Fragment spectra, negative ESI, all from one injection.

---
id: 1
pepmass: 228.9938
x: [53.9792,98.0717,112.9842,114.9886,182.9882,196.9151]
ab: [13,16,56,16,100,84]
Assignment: Best ion formula, uncertain: C4H3F6O4-. Another ion of the same compound would help confirm this. RT = 20.2 min Collision energy 21.5.

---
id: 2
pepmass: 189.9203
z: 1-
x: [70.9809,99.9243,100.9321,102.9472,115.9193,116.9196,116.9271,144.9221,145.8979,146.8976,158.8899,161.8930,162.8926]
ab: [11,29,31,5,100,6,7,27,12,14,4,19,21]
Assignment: Likely inorganic or metal-containing ion. RT = 20.2 min Collision energy 21.5.

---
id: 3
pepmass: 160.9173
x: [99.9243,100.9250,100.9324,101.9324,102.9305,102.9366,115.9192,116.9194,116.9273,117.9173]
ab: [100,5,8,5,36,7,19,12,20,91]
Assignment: Likely inorganic or metal-containing ion. The spectrum may be mixed. RT = 20.2 min Collision energy 21.5.

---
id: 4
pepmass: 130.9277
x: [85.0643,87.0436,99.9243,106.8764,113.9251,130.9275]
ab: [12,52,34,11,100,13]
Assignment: Likely inorganic or metal-containing ion. RT = 20.2 min Collision energy 21.5.

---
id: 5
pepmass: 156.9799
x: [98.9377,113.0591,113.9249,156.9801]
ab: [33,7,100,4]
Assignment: Likely inorganic or metal-containing ion. RT = 20.2 min Collision energy 21.5.

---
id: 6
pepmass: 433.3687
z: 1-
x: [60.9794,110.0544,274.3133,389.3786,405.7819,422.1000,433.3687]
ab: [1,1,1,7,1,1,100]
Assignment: Best ion formula, uncertain: C28H49O3-. RT = 20.2 min Collision energy 21.5.
Peak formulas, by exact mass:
  389.3786: C27H49O- (loss of CO2)
  433.3687: C28H49O3- (precursor)

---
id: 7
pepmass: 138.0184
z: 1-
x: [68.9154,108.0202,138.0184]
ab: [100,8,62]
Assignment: Likely inorganic or metal-containing ion. A better scan would help confirm this. RT = 20.2 min Collision energy 21.5.

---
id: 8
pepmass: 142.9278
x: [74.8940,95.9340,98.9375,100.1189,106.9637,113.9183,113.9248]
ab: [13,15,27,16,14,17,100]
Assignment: Likely inorganic or metal-containing ion. RT = 20.2 min Collision energy 21.5.

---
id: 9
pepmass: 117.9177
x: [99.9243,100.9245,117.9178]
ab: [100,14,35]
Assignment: Likely inorganic or metal-containing ion. A better scan would help confirm this. The spectrum may be mixed. RT = 20.2 min Collision energy 21.5.

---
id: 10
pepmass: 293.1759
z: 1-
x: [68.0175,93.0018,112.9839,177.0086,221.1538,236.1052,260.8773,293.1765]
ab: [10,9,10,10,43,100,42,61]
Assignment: C17H25O4-; most likely C17H26O4 as [M-H]-. No structure assigned. A better scan would help confirm this. RT = 20.3 min Collision energy 21.5.
Peak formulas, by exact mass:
  221.1538: C14H21O2- (loss of C3H4O2)
  236.1052: C13H16O4-•
  293.1765: C17H25O4- (precursor)

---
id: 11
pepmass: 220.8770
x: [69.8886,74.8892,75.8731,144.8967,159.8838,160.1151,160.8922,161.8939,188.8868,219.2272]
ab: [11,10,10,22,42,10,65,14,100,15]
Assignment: Likely inorganic or metal-containing ion. RT = 20.3 min Collision energy 21.5.

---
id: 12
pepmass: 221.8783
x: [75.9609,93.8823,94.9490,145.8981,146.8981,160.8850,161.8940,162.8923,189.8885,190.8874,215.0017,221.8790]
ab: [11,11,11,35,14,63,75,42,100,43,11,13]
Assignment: Likely inorganic or metal-containing ion. RT = 20.4 min Collision energy 21.5.

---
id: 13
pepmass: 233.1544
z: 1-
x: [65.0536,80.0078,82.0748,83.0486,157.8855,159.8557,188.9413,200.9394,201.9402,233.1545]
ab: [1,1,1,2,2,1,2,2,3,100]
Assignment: Likely inorganic or metal-containing ion. A better scan would help confirm this. RT = 20.4 min Collision energy 21.5.

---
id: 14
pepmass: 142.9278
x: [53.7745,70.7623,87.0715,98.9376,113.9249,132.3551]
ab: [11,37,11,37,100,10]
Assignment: Likely inorganic or metal-containing ion. A better scan would help confirm this. RT = 20.4 min Collision energy 21.5.

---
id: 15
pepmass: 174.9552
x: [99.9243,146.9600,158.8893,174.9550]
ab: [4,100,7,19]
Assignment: Best ion formula, uncertain: C4ClN2O4-. RT = 20.4 min Collision energy 21.5.
Peak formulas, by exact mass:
  146.9600: C3ClN2O3- (loss of CO)
  174.9550: C4ClN2O4- (precursor)
Ranked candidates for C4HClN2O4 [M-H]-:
  13% 1-chloro-1,3-diazinane-2,4,5,6-tetrone, O=C1NC(=O)N(Cl)C(=O)C1=O
  9% O=C1NC(=O)C(=O)N(Cl)C1=O (in silico)
  78% not listed

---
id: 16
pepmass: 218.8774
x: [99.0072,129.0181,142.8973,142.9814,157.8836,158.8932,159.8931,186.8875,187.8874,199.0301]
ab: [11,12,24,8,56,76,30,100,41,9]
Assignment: Likely inorganic or metal-containing ion. RT = 20.4 min Collision energy 21.5.

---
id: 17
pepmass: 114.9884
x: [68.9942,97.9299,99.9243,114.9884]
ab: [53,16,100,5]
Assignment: Likely inorganic or metal-containing ion. A better scan would help confirm this. The spectrum may be mixed. RT = 20.4 min Collision energy 21.5.

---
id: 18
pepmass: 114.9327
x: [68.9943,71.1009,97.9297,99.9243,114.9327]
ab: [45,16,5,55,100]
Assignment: Likely inorganic or metal-containing ion. A better scan would help confirm this. RT = 20.4 min Collision energy 21.5.

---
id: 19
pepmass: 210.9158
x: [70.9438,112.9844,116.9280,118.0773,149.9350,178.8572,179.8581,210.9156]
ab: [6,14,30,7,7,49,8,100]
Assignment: Likely inorganic or metal-containing ion. RT = 20.4 min Collision energy 21.5.

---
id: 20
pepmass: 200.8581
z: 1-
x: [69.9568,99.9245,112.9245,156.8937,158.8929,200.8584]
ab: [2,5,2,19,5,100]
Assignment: Likely inorganic or metal-containing ion. RT = 20.5 min Collision energy 21.5.

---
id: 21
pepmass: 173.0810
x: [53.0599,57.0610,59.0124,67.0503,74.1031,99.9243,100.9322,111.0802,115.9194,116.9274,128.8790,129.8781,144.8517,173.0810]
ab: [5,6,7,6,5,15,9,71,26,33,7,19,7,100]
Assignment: Likely inorganic or metal-containing ion. A better scan would help confirm this. RT = 20.5 min Collision energy 21.5.

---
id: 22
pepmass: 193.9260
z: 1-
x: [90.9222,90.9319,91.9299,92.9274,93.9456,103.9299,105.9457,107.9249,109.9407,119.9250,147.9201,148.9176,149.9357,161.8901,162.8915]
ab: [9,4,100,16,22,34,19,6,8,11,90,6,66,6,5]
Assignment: Likely inorganic or metal-containing ion. RT = 20.5 min Collision energy 21.5.

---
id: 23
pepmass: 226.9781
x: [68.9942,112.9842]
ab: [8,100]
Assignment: Likely inorganic or metal-containing ion. A better scan would help confirm this. RT = 20.5 min Collision energy 21.5.

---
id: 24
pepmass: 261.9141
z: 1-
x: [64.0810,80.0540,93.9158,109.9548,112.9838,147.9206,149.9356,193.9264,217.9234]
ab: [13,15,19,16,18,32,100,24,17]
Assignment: Likely inorganic or metal-containing ion. RT = 20.5 min Collision energy 21.5.

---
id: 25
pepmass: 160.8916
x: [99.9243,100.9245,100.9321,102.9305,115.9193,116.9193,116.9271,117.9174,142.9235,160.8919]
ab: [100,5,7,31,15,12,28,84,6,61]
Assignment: Likely inorganic or metal-containing ion. The spectrum may be mixed. RT = 20.5 min Collision energy 21.5.

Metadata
Sample origin: Solanum lycopersicum
Instrument: Thermo Q Exactive Plus Orbitrap
Method: C30 reversed phase, negative mode
Treatment: hypoxia (48 h waterlogging)
Strain: Moneymaker
Extract: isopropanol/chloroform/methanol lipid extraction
Material: roots
Sample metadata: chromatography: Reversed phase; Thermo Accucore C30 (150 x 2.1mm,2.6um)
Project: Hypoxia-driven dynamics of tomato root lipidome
